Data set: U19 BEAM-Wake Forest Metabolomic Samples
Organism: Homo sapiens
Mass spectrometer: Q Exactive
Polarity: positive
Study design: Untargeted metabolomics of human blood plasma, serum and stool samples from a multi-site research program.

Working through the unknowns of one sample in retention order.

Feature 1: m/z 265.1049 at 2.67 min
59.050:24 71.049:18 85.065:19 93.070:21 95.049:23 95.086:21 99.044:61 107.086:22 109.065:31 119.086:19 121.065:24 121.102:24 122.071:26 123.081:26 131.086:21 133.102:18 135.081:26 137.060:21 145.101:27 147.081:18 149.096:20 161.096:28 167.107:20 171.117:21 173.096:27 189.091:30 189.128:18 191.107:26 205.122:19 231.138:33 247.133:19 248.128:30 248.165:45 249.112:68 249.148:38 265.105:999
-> Likely formula C12H18O5 ([M+Na]+, ion C12H18NaO5+). This ion alone may not settle the call.
Assigned peaks: 265.105 = C12H18NaO5+ precursor; 191.107 = C12H15O2+; 189.091 = C12H13O2+; 173.096 = C12H13O+; 167.107 = C10H15O2+; 161.096 = C11H13O+; 149.096 = C10H13O+; 147.081 = C10H11O+; 145.101 = C11H13+; 137.060 = C8H9O2+; 135.081 = C9H11O+; 133.102 = C10H13+; 131.086 = C10H11+; 123.081 = C8H11O+; 121.102 = C9H13+; 121.065 = C8H9O+; 119.086 = C9H11+; 109.065 = C7H9O+; 107.086 = C8H11+; 99.044 = C5H7O2+; 95.086 = C7H11+; 95.049 = C6H7O+; 93.070 = C7H9+; 85.065 = C5H9O+; 71.049 = C4H7O+; 59.050 = C3H7O+

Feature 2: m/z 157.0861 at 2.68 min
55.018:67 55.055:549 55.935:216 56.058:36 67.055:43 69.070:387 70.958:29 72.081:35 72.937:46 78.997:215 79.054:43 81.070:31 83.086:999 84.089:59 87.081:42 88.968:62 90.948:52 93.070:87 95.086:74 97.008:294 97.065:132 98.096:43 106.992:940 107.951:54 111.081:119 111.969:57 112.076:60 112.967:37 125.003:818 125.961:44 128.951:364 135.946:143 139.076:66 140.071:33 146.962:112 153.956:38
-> Likely formula C8H12O3 ([M+H]+, ion C8H13O3+). Some main peaks are unassigned, so the spectrum may be mixed.

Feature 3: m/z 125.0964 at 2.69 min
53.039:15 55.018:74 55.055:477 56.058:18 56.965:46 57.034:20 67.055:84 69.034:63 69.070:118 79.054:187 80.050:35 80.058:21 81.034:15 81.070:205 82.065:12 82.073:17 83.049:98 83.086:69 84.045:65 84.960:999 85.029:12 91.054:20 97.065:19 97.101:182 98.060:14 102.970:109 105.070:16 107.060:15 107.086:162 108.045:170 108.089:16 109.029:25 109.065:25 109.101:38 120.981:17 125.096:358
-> Likely formula C8H12O ([M+H]+, ion C8H13O+).
Assigned peaks: 125.096 = C8H13O+ precursor; 107.086 = C8H11+; 97.101 = C7H13+; 83.086 = C6H11+; 83.049 = C5H7O+; 81.070 = C6H9+; 79.054 = C6H7+; 69.070 = C5H9+; 69.034 = C4H5O+; 67.055 = C5H7+; 55.055 = C4H7+; 55.018 = C3H3O+

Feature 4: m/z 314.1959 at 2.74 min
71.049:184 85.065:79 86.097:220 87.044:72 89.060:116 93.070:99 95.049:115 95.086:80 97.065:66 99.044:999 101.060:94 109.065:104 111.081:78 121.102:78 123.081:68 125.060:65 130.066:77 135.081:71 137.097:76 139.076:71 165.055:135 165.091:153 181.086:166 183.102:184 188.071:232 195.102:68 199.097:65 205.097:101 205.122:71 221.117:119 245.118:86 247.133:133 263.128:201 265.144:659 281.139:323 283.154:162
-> Ion formula probably C16H28NO5+.
Assigned peaks: 283.154 = C15H23O5+; 265.144 = C15H21O4+; 247.133 = C15H19O3+; 221.117 = C13H17O3+; 205.122 = C13H17O2+; 199.097 = C10H15O4+; 195.102 = C11H15O3+; 183.102 = C10H15O3+; 181.086 = C10H13O3+; 165.091 = C10H13O2+; 165.055 = C9H9O3+; 139.076 = C8H11O2+; 137.097 = C9H13O+; 135.081 = C9H11O+; 130.066 = C9H8N+; 125.060 = C7H9O2+; 123.081 = C8H11O+; 121.102 = C9H13+; 111.081 = C7H11O+; 109.065 = C7H9O+; 101.060 = C5H9O2+; 99.044 = C5H7O2+; 97.065 = C6H9O+; 95.086 = C7H11+; 95.049 = C6H7O+; 93.070 = C7H9+; 89.060 = C4H9O2+; 87.044 = C4H7O2+; 86.097 = C5H12N+; 85.065 = C5H9O+; 71.049 = C4H7O+

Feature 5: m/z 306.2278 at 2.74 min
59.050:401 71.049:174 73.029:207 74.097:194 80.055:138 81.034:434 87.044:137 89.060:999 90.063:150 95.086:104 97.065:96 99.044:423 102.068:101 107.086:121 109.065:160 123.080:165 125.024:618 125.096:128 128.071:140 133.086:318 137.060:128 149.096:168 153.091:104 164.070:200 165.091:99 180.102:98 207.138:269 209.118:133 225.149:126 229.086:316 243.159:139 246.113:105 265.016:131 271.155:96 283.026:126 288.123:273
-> Likely formula C15H28O5 ([M+NH4]+, ion C15H32NO5+). This scan alone may not settle the call.
Assigned peaks: 243.159 = C13H23O4+; 225.149 = C13H21O3+; 207.138 = C13H19O2+; 165.091 = C10H13O2+; 153.091 = C9H13O2+; 149.096 = C10H13O+; 137.060 = C8H9O2+; 133.086 = C6H13O3+; 125.096 = C8H13O+; 125.024 = C6H5O3+; 123.080 = C8H11O+; 109.065 = C7H9O+; 107.086 = C8H11+; 99.044 = C5H7O2+; 97.065 = C6H9O+; 95.086 = C7H11+; 89.060 = C4H9O2+; 87.044 = C4H7O2+; 81.034 = C5H5O+; 73.029 = C3H5O2+; 71.049 = C4H7O+; 59.050 = C3H7O+

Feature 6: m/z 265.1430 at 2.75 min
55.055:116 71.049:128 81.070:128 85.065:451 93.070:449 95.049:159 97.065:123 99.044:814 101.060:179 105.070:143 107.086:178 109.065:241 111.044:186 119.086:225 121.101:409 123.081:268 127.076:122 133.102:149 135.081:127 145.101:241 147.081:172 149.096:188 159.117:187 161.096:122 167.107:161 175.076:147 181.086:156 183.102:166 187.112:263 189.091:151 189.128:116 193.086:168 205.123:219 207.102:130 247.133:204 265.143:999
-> The ion is C15H21O4+. This scan alone may not settle the call.
Assigned peaks: 265.143 = C15H21O4+ precursor; 247.133 = C15H19O3+; 207.102 = C12H15O3+; 205.123 = C13H17O2+; 193.086 = C11H13O3+; 189.128 = C13H17O+; 189.091 = C12H13O2+; 187.112 = C13H15O+; 183.102 = C10H15O3+; 181.086 = C10H13O3+; 175.076 = C11H11O2+; 167.107 = C10H15O2+; 161.096 = C11H13O+; 159.117 = C12H15+; 149.096 = C10H13O+; 147.081 = C10H11O+; 145.101 = C11H13+; 135.081 = C9H11O+; 133.102 = C10H13+; 127.076 = C7H11O2+; 123.081 = C8H11O+; 121.101 = C9H13+; 119.086 = C9H11+; 111.044 = C6H7O2+; 109.065 = C7H9O+; 107.086 = C8H11+; 105.070 = C8H9+; 101.060 = C5H9O2+; 99.044 = C5H7O2+; 97.065 = C6H9O+; 95.049 = C6H7O+; 93.070 = C7H9+; 85.065 = C5H9O+; 81.070 = C6H9+; 71.049 = C4H7O+; 55.055 = C4H7+

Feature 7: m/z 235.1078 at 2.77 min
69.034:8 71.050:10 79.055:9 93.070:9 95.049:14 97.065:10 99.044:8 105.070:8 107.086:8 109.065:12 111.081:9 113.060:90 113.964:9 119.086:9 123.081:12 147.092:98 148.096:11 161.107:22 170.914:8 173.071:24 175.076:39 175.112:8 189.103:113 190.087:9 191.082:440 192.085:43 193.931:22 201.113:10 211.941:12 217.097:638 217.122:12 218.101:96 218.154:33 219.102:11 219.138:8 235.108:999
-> Tentatively 4-(2-hydroxyethyl)-6,7-dimethyl-1H-quinoxaline-2,3-dione, Cc1cc2[nH]c(=O)c(=O)n(CCO)c2cc1C (C12H14N2O3, [M+H]+).
Ranked candidates for C12H14N2O3 [M+H]+: 4-(2-hydroxyethyl)-6,7-dimethyl-1H-quinoxaline-2,3-dione, Cc1cc2[nH]c(=O)c(=O)n(CCO)c2cc1C 0.54; other 0.46
Assigned peaks: 235.108 = C12H15N2O3+ precursor; 217.097 = C12H13N2O2+; 191.082 = C10H11N2O2+; 189.103 = C11H13N2O+; 175.076 = C11H11O2+; 147.092 = C9H11N2+; 113.060 = C6H9O2+

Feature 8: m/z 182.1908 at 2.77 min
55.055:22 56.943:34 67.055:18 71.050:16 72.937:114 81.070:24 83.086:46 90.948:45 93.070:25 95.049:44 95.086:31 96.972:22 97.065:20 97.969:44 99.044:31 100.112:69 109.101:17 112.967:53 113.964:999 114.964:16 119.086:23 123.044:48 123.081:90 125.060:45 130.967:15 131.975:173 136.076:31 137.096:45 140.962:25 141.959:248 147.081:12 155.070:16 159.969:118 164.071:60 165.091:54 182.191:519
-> Ion formula probably C12H24N+. Some main peaks are unassigned, so the spectrum may be mixed.

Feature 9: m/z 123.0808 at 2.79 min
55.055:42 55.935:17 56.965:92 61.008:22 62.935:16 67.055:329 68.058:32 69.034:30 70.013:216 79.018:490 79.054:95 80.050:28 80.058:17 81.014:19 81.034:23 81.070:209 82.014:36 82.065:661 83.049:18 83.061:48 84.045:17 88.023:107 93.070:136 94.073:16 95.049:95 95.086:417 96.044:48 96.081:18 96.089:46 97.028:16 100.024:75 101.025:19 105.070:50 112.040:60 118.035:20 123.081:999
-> Likely formula C8H10O ([M+H]+, ion C8H11O+).
Assigned peaks: 123.081 = C8H11O+ precursor; 105.070 = C8H9+; 95.086 = C7H11+; 95.049 = C6H7O+; 93.070 = C7H9+; 81.070 = C6H9+; 79.054 = C6H7+; 79.018 = C5H3O+; 69.034 = C4H5O+; 67.055 = C5H7+; 55.055 = C4H7+

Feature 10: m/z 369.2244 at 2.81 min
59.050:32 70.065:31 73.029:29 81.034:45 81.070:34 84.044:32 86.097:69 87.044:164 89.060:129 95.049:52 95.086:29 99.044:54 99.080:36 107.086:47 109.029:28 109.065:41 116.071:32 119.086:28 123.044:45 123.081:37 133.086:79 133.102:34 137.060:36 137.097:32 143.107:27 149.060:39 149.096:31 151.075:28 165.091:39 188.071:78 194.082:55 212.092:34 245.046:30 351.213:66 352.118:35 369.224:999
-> Fragments with one fitting formula: 149.096 C10H13O+, 143.107 C8H15O2+, 137.097 C9H13O+, 137.060 C8H9O2+, 133.102 C10H13+, 133.086 C6H13O3+, 123.081 C8H11O+, 123.044 C7H7O2+, 119.086 C9H11+, 116.071 C5H10NO2+, 109.065 C7H9O+, 109.029 C6H5O2+, 107.086 C8H11+, 99.080 C6H11O+, 99.044 C5H7O2+, 95.086 C7H11+, 95.049 C6H7O+, 89.060 C4H9O2+, 87.044 C4H7O2+, 86.097 C5H12N+, 84.044 C4H6NO+, 81.070 C6H9+, 81.034 C5H5O+, 73.029 C3H5O2+, 70.065 C4H8N+, 59.050 C3H7O+.

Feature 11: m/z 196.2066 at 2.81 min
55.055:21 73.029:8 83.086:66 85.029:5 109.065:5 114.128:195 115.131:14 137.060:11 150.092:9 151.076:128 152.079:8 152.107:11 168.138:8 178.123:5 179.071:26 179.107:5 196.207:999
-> Tentatively N,N-Dicyclohexylmethylamine, CN(C1CCCCC1)C1CCCCC1 (C13H25N, [M+H]+).
Ranked candidates for C13H25N [M+H]+: N,N-Dicyclohexylmethylamine, CN(C1CCCCC1)C1CCCCC1 0.59; N-hept-6-enylcyclohexanamine, C=CCCCCCNC1CCCCC1 0.09; other 0.32
Assigned peaks: 196.207 = C13H26N+ precursor; 114.128 = C7H16N+; 83.086 = C6H11+; 55.055 = C4H7+

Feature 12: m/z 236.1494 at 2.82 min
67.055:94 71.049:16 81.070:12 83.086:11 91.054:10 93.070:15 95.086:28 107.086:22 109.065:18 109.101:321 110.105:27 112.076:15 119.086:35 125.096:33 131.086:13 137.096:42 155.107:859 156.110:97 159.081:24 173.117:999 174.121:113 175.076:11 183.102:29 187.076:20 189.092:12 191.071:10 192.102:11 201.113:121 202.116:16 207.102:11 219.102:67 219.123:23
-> Tentatively 2-Hydroxydecanedioic acid, O=C(O)CCCCCCCC(O)C(=O)O (C10H18O5, [M+NH4]+).
Ranked candidates for C10H18O5 [M+NH4]+: 2-Hydroxydecanedioic acid, O=C(O)CCCCCCCC(O)C(=O)O 0.52; other 0.48
Assigned peaks: 201.113 = C10H17O4+; 173.117 = C9H17O3+; 155.107 = C9H15O2+; 137.096 = C9H13O+; 109.101 = C8H13+; 67.055 = C5H7+

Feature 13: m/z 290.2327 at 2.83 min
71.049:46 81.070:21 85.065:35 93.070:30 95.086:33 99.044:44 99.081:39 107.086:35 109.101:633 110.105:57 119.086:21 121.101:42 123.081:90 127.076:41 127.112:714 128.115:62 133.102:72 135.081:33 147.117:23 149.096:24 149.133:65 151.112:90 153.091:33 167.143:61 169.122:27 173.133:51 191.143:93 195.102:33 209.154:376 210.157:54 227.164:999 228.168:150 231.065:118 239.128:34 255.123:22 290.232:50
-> Likely formula C15H28O4 ([M+NH4]+, ion C15H32NO4+).
Assigned peaks: 290.232 = C15H32NO4+ precursor; 227.164 = C13H23O3+; 209.154 = C13H21O2+; 191.143 = C13H19O+; 173.133 = C13H17+; 151.112 = C10H15O+; 149.133 = C11H17+; 133.102 = C10H13+; 127.112 = C8H15O+; 127.076 = C7H11O2+; 123.081 = C8H11O+; 121.101 = C9H13+; 109.101 = C8H13+; 99.044 = C5H7O2+; 71.049 = C4H7O+

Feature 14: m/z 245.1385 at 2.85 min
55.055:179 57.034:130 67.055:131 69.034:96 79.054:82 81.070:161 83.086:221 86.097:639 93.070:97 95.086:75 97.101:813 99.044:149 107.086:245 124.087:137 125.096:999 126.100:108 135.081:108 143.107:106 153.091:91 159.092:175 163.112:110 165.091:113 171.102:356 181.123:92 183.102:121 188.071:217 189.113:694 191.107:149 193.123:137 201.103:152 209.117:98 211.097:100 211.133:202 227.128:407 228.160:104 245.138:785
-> Mass differences fit H2O to 227.128, 3 H2O to 191.107, C6H10O5 to 83.086. Fragments with one fitting formula: 171.102 C9H15O3+, 159.092 C10H11N2+, 143.107 C8H15O2+, 125.096 C8H13O+, 124.087 C6H10N3+, 107.086 C8H11+, 99.044 C5H7O2+, 97.101 C7H13+, 95.086 C7H11+, 93.070 C7H9+, 86.097 C5H12N+, 83.086 C6H11+, 81.070 C6H9+, 79.054 C6H7+, 69.034 C4H5O+, 67.055 C5H7+, 57.034 C3H5O+, 55.055 C4H7+.

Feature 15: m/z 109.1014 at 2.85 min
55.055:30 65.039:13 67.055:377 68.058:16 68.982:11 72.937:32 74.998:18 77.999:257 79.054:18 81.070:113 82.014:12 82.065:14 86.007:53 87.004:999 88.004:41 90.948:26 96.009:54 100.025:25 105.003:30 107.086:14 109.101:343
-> The ion is C8H13+. This scan alone may not settle the call. Some main peaks are unassigned, so the spectrum may be mixed.
